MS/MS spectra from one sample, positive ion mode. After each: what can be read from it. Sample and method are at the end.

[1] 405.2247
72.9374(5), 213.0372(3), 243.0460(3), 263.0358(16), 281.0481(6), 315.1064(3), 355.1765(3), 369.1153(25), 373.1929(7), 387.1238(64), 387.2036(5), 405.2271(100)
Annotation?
Composition C21H34NaO6+; not identified further. A better scan would help confirm this. Much of the strong signal is not assigned to this ion. The spectrum may be mixed. Retention 623 s. Collision energy 32.

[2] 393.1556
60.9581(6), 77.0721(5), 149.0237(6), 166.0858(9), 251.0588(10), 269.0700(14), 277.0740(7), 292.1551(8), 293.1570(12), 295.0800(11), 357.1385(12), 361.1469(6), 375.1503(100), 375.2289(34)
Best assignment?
Ion formula probably C20H25O8+. The call may need more than this one scan. The spectrum may be mixed. Retention 626 s. Collision energy 32.

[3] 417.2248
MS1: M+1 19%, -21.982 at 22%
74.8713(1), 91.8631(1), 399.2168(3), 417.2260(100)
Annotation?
Ion formula probably C22H34NaO6+. A better scan would help confirm this. Retention 631 s. Collision energy 32.

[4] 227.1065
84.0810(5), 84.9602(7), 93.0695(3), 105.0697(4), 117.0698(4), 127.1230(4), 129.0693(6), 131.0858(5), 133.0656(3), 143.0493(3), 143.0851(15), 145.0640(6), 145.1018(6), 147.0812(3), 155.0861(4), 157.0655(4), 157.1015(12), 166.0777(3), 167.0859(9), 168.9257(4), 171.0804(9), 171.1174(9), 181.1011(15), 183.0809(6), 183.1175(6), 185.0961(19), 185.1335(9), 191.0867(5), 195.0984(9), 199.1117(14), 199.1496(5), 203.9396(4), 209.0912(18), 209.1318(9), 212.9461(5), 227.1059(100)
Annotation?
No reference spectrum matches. No formula scored well. Neutral losses: CO to 199.1117, C2H2O to 185.0961, CH2O2 to 181.1011, C2H4O2 to 167.0859. By mass alone: 171.1174 C13H15+, 157.1015 C12H13+, 155.0861 C12H11+, 145.1018 C11H13+, 143.0851 C11H11+, 131.0858 C10H11+, 105.0697 C8H9+, 84.0810 C5H10N+. Often a marker: 84.0810 (lysine or pipecolate immonium); isomers are possible. The spectrum may be mixed. Retention 625 s. Collision energy 32.

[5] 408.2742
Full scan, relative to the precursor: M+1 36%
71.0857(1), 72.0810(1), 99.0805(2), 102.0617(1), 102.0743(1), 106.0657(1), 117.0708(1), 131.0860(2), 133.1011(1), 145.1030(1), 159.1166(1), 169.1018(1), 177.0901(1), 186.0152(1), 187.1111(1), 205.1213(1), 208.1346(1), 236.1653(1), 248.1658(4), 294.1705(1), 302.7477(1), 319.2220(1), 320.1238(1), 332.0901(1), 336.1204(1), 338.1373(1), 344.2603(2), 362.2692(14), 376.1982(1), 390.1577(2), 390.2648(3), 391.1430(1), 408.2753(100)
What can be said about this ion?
Main product ions: 390.2648 C23H36NO4+, 362.2692 C22H36NO3+. C23H38NO5+; most likely C23H37NO5 as [M+H]+. No structure assigned. (p = 0.85). Retention 635 s. Collision energy 32.

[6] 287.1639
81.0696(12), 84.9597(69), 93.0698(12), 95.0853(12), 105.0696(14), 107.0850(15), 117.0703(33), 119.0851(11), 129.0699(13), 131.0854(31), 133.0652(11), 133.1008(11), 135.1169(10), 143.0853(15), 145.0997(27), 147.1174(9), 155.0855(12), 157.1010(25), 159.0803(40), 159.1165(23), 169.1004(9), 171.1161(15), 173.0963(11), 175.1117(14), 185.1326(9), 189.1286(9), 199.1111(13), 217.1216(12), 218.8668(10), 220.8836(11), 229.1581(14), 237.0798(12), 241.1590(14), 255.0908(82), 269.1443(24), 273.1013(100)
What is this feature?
Assigned ions: 159.0803 C11H11O+, 131.0854 C10H11+, 117.0703 C9H9+. Ion formula probably C18H23O3+. (p = 0.63) The spectrum may be mixed. Retention 628 s. Collision energy 32.

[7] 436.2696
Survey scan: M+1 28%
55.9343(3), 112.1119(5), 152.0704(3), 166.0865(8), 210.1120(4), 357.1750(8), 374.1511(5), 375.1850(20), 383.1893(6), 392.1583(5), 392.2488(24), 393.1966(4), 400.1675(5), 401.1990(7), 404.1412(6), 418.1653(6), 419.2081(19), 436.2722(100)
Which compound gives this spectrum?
Composition C24H38NO6+; not identified further. A better scan would help confirm this. Retention 630 s. Collision energy 32.

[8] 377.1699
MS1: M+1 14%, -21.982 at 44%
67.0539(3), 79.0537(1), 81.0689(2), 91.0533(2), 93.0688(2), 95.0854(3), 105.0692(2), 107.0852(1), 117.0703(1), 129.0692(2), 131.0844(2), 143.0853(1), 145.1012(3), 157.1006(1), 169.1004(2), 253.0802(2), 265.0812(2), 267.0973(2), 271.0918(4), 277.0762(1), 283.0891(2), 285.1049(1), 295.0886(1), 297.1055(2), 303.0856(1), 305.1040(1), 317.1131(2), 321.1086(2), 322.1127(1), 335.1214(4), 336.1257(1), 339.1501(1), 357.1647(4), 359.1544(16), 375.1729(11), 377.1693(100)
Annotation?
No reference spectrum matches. No formula scored well. Neutral losses: HF to 357.1647. By mass alone: 145.1012 C11H13+, 143.0853 C11H11+, 117.0703 C9H9+, 107.0852 C8H11+, 95.0854 C7H11+, 67.0539 C5H7+. Retention 624 s. Collision energy 32.

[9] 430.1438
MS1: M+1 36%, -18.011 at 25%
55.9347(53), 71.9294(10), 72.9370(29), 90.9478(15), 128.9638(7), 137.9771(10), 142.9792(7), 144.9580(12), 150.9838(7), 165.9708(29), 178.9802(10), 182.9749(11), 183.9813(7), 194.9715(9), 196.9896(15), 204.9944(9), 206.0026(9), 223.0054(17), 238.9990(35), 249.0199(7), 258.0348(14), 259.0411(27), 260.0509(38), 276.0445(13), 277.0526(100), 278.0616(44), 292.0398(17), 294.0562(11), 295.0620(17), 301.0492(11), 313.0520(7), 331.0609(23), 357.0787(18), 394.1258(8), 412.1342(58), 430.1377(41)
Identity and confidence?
Reads as iron adduct ion (FeC14H34N2O7S+). (p = 0.76). Retention 635 s. Collision energy 32.

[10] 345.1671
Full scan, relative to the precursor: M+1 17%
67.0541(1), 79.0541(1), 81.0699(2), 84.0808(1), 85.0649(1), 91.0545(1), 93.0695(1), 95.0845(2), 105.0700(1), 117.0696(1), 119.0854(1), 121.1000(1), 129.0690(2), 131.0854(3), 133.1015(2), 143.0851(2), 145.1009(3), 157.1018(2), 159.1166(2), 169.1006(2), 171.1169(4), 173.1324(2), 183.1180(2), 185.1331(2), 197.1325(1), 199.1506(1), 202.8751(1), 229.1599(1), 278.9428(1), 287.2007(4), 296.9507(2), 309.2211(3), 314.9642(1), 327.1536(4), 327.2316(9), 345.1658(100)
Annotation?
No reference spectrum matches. No formula scored well. By mass alone: 171.1169 C13H15+, 159.1166 C12H15+, 157.1018 C12H13+, 145.1009 C11H13+, 143.0851 C11H11+, 133.1015 C10H13+, 131.0854 C10H11+, 81.0699 C6H9+. Retention 628 s. Collision energy 32.

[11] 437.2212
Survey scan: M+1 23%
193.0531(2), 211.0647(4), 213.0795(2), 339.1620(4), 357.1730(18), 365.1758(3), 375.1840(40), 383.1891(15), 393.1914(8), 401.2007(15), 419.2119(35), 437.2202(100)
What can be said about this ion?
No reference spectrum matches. Ranked ion formulas (unconfirmed): C21H33N4O4S+ 0.08. Neutral losses: H2O to 419.2119, 2 H2O to 401.2007, 3 H2O to 383.1891. Retention 630 s. Collision energy 32.

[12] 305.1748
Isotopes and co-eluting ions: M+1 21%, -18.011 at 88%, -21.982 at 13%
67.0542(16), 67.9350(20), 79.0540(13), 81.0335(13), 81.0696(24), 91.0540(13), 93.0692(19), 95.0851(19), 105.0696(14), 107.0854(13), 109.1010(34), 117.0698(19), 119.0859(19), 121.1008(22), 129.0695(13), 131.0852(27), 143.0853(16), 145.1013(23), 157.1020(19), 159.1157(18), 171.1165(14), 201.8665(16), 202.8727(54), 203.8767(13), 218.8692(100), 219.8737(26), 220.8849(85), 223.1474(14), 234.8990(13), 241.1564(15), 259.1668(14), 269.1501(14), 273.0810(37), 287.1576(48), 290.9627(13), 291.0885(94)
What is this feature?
Ion formula probably C18H25O4+. Much of the strong signal is not assigned to this ion. Retention 628 s. Collision energy 32.

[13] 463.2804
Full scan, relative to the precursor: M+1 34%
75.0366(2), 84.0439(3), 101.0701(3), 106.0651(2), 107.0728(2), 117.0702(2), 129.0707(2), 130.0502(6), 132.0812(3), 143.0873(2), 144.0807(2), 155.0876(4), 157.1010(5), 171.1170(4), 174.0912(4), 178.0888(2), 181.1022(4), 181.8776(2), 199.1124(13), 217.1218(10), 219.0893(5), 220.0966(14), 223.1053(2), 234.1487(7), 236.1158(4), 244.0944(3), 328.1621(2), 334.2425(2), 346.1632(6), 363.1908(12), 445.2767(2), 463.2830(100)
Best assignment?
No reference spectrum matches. Ranked ion formulas (unconfirmed): C25H39N2O6+ 0.43. By mass alone: 171.1170 C13H15+, 157.1010 C12H13+, 144.0807 C10H10N+, 132.0812 C9H10N+, 130.0502 C5H8NO3+, 117.0702 C9H9+, 106.0651 C7H8N+, 84.0439 C4H6NO+. Often a marker: 84.0439 (glutamate or glutamine fragment); isomers are possible. Retention 635 s. Collision energy 32.

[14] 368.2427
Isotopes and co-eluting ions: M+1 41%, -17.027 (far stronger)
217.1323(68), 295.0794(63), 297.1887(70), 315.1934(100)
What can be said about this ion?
Composition C20H34NO5+; not identified further. Retention 626 s. Collision energy 32.

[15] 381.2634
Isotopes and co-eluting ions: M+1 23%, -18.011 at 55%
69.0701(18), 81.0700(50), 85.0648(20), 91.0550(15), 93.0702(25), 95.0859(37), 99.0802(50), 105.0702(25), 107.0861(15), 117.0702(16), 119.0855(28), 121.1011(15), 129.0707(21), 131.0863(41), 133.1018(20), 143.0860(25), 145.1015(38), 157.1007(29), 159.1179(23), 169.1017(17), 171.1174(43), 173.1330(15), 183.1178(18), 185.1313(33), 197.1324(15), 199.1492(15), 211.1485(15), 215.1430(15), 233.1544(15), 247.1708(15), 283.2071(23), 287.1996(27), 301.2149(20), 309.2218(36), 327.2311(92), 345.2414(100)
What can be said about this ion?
Assigned ions: 327.2311 C22H31O2+, 99.0802 C6H11O+, 81.0700 C6H9+. Composition C22H37O5+; not identified further. (p = 1.00). Retention 630 s. Collision energy 32.

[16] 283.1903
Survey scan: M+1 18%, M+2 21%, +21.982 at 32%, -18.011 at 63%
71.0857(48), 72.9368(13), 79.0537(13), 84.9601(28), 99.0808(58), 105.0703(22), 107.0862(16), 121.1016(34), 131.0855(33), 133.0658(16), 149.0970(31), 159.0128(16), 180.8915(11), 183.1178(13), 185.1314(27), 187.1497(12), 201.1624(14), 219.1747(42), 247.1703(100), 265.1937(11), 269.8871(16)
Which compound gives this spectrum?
Peaks explained: 247.1703 C16H23O2+, 99.0808 C6H11O+. C16H27O4+; most likely C16H26O4 as [M+H]+. No structure assigned. (p = 0.86). Retention 631 s. Collision energy 32.
Candidates, with the chance of each: 0.09 CCCCCC(=O)CCC1C(O)CC2OC(=O)CCC21 as [M+H]+ (in silico); 0.05 CCCCCC(=O)CCC1C(O)CC(O)C1CCC(=O)O as [M+H-H2O]+; 0.86 other

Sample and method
MS platform: Thermo Q Exactive HF-X Orbitrap
This injection: run type: pooled QC; material: Seminal plasma; chromatography: Reversed phase; Acquity UPLC HSS T3 C18 (100 x 2.1mm, 1.8um)
Study: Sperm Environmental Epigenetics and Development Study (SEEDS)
